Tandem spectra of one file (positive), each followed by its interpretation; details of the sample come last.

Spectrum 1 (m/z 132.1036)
weak (below 25%) | 87.1063, 112.9671, 113.9626, 114.0065
strong (above 25% of base peak) | 86.0967 [C5H12N+ loss of CH2O2], 132.1011 [C6H14NO2+ precursor]
-> C6H14NO2+; most likely C6H13NO2 as [M+H]+. No structure assigned. Retention 3.5 min.
Candidates for C6H13NO2 [M+H]+, with the chance of each: Leucine, CC(C)CC(N)C(=O)O, p=0.30 | Isoleucine, CCC(C)C(N)C(=O)O, p=0.05 | other, p=0.65

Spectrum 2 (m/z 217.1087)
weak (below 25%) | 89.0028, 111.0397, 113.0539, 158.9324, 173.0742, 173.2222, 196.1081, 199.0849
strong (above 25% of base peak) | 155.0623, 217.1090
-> Composition C10H17O5+; not identified further. This scan alone may not settle the call. Retention 2.8 min.

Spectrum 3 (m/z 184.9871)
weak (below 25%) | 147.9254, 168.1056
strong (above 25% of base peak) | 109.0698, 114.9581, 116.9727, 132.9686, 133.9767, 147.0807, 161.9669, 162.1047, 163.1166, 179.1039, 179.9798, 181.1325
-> Likely inorganic or metal-containing ion. This scan alone may not settle the call. Retention 3.5 min.

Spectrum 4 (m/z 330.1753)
weak (below 25%) | 81.0708 [C6H9+], 105.0019 [C3H5O2S+], 177.0220 [C6H9O4S+], 195.0498, 330.1732 [C16H28NO4S+ precursor]
strong (above 25% of base peak) | 137.1332 [C10H17+], 194.0483 [C6H12NO4S+]
-> C16H28NO4S+; most likely C16H27NO4S as [M+H]+. No structure assigned. Retention 3.9 min.
Candidates for C16H27NO4S [M+H]+, with the chance of each: CC1(C)C2CCC1(C)C(OC(=O)CCSCC(N)C(=O)O)C2 (in silico), p=0.15 | other, p=0.85

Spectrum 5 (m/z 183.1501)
weak (below 25%) | 86.0608 [C4H8NO+ loss of C6H11N], 113.9655, 118.9466, 121.1031 [C9H13+ loss of CH6N2O], 141.9562, 159.9706, 161.9658, 165.0877, 165.1285
strong (above 25% of base peak) | 156.1372 [C9H18NO+ loss of HCN], 183.1500 [C10H19N2O+ precursor]
-> C10H19N2O+; most likely C10H18N2O as [M+H]+. No structure assigned. This scan alone may not settle the call. Retention 3.1 min.

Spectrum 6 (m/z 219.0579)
weak (below 25%) | 159.0156, 173.0516 [C10H6FN2+ loss of CH2O2], 183.9249, 201.0446 [C11H6FN2O+ loss of H2O]
strong (above 25% of base peak) | 219.0554 [C11H8FN2O2+ precursor]
-> C11H8FN2O2+; most likely C11H7FN2O2 as [M+H]+. No structure assigned. Retention 3.4 min.

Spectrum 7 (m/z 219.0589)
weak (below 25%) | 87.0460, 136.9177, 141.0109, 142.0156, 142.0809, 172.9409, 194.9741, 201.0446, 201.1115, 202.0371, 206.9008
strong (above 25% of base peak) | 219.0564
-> Tentative composition C11H8FN2O2+. This scan alone may not settle the call. Retention 3.4 min.

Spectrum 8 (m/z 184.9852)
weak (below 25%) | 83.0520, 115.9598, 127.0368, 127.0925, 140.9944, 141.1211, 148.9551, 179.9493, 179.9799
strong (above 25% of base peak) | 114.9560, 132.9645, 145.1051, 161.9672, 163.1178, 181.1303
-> Likely inorganic or metal-containing ion. This scan alone may not settle the call. Retention 3.6 min.

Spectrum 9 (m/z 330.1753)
weak (below 25%) | 81.0707 [C6H9+], 97.0625, 105.0047, 116.0641, 135.0836 [C6H15OS+], 137.1543, 177.0243, 183.9148, 188.9935, 196.0435, 224.9082, 238.8394, 249.8702, 270.1272, 289.1558, 307.8943, 310.1722
strong (above 25% of base peak) | 137.1329 [C10H17+], 194.0483 [C6H12NO4S+]
-> C16H28NO4S+; most likely C16H27NO4S as [M+H]+. No structure assigned. This scan alone may not settle the call. Retention 4.0 min.
Candidates for C16H27NO4S [M+H]+, with the chance of each: CC1(C)C2CCC1(C)C(OC(=O)CCSCC(N)C(=O)O)C2 (in silico), p=0.11 | other, p=0.89

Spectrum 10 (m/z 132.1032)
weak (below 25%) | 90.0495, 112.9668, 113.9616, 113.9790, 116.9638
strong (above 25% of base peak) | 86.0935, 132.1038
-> Composition C6H14NO2+; not identified further. This scan alone may not settle the call. Retention 2.9 min.

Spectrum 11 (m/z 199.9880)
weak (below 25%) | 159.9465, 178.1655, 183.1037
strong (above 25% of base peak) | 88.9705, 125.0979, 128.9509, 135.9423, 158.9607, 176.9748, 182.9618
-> Likely inorganic or metal-containing ion. This scan alone may not settle the call. Retention 3.1 min.

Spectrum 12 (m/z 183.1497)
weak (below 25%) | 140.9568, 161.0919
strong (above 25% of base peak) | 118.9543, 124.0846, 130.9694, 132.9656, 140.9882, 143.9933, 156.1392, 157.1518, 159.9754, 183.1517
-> Composition C10H19N2O+; not identified further. This scan alone may not settle the call. Some main peaks are unassigned, so the spectrum may be mixed. Retention 3.1 min.

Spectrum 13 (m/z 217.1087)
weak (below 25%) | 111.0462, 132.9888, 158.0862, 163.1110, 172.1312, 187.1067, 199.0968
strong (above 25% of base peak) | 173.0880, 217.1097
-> Composition C10H17O5+; not identified further. This scan alone may not settle the call. Retention 2.8 min.

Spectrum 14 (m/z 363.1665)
weak (below 25%) | 155.0711 [C8H11O3+], 156.0765, 158.0543, 167.0367, 202.1139, 210.8858, 216.9329, 218.1181, 218.1976, 235.1165 [C10H19O6+], 327.1398, 328.1440, 341.2028, 345.1529 [C16H25O8+ loss of H2O], 346.1618, 347.3209, 358.9466, 359.9807
strong (above 25% of base peak) | 173.0803 [C8H13O4+], 174.0824, 217.1069 [C10H17O5+]
-> Tentatively O=C(O)CCCCC(=O)OCCOCCOC(=O)CCCCC(=O)O (C16H26O9, [M+H]+). Class: Carboxylic acids and derivatives. This scan alone may not settle the call. Retention 3.3 min.
Candidates for C16H26O9 [M+H]+, with the chance of each: O=C(O)CCCCC(=O)OCCOCCOC(=O)CCCCC(=O)O, p=0.52 | other, p=0.48

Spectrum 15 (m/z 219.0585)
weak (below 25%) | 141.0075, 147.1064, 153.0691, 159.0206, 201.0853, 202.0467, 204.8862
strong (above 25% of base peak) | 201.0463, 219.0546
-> Losses from the precursor: H2O to 201.0463. Tentative formulas, best first: C10H13ClFO2+ 0.22. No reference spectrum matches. Retention 3.5 min.

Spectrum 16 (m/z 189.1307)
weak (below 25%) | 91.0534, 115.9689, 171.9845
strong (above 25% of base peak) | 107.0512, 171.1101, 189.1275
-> Composition C13H17O+; not identified further. This scan alone may not settle the call. Retention 3.9 min.

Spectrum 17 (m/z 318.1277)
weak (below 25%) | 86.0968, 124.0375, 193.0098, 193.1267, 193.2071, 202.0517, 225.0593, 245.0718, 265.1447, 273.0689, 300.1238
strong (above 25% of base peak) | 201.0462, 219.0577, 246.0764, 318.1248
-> Losses from the precursor: C2H7N to 273.0689. No confident formula. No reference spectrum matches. Retention 3.2 min.

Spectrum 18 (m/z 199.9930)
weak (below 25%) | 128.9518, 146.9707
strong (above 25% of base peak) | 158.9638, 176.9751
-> Likely inorganic or metal-containing ion. This scan alone may not settle the call. Retention 3.7 min.

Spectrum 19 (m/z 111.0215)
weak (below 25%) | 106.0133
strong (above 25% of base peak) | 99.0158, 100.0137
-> Tentative composition C2H8O3P+. Retention 3.9 min.

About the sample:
Sample origin: Homo sapiens
Instrument: maXis
Preparation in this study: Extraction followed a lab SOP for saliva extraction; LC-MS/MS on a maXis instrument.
Study design: Cultures of human cells and their media were analysed by LC-MS on a maXis instrument.
Method: maXis
Material: cell culture
Study: Human cell cultures
